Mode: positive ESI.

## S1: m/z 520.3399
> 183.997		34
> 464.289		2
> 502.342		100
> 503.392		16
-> The ion is C26H51NO7P+. A better scan would help confirm this. Some main peaks are unassigned, so the spectrum may be mixed. Retention 19.4 min.

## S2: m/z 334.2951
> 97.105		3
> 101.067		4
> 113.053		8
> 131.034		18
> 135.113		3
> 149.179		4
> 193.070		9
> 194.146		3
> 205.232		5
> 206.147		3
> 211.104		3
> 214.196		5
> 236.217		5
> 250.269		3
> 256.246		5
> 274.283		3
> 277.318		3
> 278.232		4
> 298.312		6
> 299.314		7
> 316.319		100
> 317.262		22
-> Best ion formula, uncertain: C18H40NO4+. A better scan would help confirm this. Some main peaks are unassigned, so the spectrum may be mixed. Retention 20.4 min.

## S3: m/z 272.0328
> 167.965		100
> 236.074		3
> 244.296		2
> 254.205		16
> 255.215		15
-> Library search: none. No confident formula. Retention 20.6 min.

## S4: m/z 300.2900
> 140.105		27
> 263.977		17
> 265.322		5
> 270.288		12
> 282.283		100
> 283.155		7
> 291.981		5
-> The ion is C18H38NO2+. Retention 21.0 min.

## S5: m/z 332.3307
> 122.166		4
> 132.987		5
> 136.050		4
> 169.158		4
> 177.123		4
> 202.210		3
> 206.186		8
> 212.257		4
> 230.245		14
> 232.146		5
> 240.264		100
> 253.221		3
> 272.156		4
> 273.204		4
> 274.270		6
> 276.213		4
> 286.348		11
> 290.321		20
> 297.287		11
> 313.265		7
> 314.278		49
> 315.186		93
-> Best ion formula, uncertain: C23H42N+. Retention 21.1 min.

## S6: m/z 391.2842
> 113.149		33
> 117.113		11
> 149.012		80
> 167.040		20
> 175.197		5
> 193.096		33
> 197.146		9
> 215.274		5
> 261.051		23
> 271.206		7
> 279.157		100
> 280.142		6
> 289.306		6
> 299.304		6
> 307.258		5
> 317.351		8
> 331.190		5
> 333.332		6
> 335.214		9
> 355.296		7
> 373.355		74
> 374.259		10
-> Best ion formula, uncertain: C24H39O4+. Some main peaks are unassigned, so the spectrum may be mixed. Retention 21.5 min.

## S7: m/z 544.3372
> 104.107		55 C5H14NO+
> 146.982		10
> 339.289		6 C21H39O3+
> 485.263		100 C25H42O7P+
> 544.337		9 C28H51NO7P+ precursor
-> Likely the lipid LPC 20:4 (C28H50NO7P, [M+H]+). Retention 22.2 min.

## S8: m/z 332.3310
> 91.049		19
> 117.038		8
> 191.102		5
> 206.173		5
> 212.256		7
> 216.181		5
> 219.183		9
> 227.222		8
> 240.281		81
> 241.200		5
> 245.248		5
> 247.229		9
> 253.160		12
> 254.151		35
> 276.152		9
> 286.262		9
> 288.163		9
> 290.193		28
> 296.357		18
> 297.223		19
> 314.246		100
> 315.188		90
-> Best ion formula, uncertain: C23H42N+. Retention 22.2 min.

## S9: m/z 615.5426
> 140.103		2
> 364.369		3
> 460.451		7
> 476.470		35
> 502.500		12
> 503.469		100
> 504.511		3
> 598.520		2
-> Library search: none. Candidate ion formulas, none certain: C39H71N2O3+, score 0.46. Retention 22.4 min.

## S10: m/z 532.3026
> 93.070		11 C7H9+
> 95.085		9 C7H11+
> 103.039		100 C4H7O3+
> 105.070		4 C8H9+
> 107.085		9 C8H11+
> 109.101		5 C8H13+
> 119.085		4
> 120.966		6
> 121.101		14 C9H13+
> 131.085		5 C10H11+
> 135.117		8 C10H15+
> 145.101		4
> 149.132		4 C11H17+
> 157.049		20 C7H9O4+
> 159.117		6 C12H15+
> 164.008		5
> 205.195		14 C15H25+
> 225.112		4 C12H17O4+
> 271.241		19 C20H31+
> 332.294		10 C22H38NO+
> 369.291		4
> 391.284		66 C24H39O4+
-> Best ion formula, uncertain: C26H47NO8P+. Likely class: Glycerophospholipids. Retention 22.5 min.

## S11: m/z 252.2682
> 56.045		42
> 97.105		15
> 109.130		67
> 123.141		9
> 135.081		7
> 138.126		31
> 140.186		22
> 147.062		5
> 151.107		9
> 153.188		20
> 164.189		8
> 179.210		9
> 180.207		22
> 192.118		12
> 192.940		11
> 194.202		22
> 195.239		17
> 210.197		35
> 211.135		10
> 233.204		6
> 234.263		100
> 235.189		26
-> Best ion formula, uncertain: C17H34N+. Some main peaks are unassigned, so the spectrum may be mixed. Retention 22.5 min.

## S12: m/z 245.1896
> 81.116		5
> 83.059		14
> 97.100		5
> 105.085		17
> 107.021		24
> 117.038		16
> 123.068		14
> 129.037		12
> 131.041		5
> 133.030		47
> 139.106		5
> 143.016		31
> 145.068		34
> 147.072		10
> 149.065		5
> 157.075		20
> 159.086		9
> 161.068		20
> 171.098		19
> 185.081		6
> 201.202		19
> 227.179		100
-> Best ion formula, uncertain: C17H25O+. Some main peaks are unassigned, so the spectrum may be mixed. Retention 22.8 min.

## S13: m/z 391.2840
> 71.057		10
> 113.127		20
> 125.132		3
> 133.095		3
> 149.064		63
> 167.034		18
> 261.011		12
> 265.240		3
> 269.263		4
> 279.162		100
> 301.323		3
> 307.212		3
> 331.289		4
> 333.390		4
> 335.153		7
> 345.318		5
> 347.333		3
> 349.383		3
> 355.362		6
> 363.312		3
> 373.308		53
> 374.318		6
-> Ion C24H39O4+, likely [M+H]+ of C24H38O4; structure open. Some main peaks are unassigned, so the spectrum may be mixed. Retention 23.0 min.

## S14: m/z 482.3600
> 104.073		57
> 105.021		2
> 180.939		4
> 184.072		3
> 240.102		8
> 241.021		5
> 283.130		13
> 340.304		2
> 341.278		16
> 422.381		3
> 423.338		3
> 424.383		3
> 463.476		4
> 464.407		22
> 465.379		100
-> The ion is C24H53NO6P+. A better scan would help confirm this. Some main peaks are unassigned, so the spectrum may be mixed. Retention 23.0 min.

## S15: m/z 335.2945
> 91.054		3 C7H7+
> 93.070		3 C7H9+
> 95.085		29 C7H11+
> 97.101		6 C7H13+
> 107.085		4 C8H11+
> 109.101		23 C8H13+
> 121.101		7 C9H13+
> 123.117		20 C9H15+
> 131.085		3 C10H11+
> 135.117		7 C10H15+
> 137.132		10 C10H17+
> 141.127		6 C9H17O+
> 149.059		4
> 149.132		4 C11H17+
> 151.148		5 C11H19+
> 161.132		5 C12H17+
> 163.148		3 C12H19+
> 179.142		3 C12H19O+
> 251.200		3 C16H27O2+
> 299.272		4 C22H35+
> 317.284		19 C22H37O+
> 335.294		100 C22H39O2+ precursor
-> Ion C22H39O2+, likely [M+H]+ of C22H38O2; structure open. Likely class: Fatty Acyls. Retention 23.1 min.

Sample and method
Organism or sample type: Homo sapiens
MS platform: LTQ Orbitrap Velos
Study design: Lipidomics of primary human airway epithelial cells infected with recombinant icMERS-CoV or mock-treated, sampled over a 0 to 48 h time course. The design compares infected with time-matched mock cells to define the host lipid response.
This injection: extract: MPLEx chloroform/methanol, lipid phase; treatment: icMERS-CoV infection; material: primary human airway epithelial cells; time: 0 h; method: lipidomics, positive mode, LC-MS/MS, LTQ Orbitrap Velos
Project: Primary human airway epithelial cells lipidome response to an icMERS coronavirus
